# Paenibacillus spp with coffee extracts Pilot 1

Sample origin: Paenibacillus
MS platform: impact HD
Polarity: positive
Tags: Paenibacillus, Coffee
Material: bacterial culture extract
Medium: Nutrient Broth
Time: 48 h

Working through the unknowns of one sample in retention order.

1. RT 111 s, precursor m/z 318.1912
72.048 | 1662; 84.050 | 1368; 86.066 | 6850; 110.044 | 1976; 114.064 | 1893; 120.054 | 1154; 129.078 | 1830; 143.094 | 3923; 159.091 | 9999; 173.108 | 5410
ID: Low-mass fragments fit 173.108 C11H13N2+. Formula: undetermined. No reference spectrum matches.

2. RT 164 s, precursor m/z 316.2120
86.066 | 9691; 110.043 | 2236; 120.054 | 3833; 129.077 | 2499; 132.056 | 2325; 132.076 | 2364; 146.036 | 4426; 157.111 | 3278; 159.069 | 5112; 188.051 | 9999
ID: Low-mass fragments fit 132.056 C7H6N3+. Formula: undetermined. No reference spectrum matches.

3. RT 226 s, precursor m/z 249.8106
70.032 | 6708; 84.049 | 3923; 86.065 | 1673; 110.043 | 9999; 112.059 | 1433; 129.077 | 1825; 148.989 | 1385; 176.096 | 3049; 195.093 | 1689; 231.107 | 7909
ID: Formula: undetermined. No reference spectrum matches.

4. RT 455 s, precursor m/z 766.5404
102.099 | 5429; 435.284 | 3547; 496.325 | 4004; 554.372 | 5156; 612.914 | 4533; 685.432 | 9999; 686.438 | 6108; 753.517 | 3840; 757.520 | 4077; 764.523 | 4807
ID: Ion formula probably C43H77NO8P+. Some main peaks are unassigned, so the spectrum may be mixed.
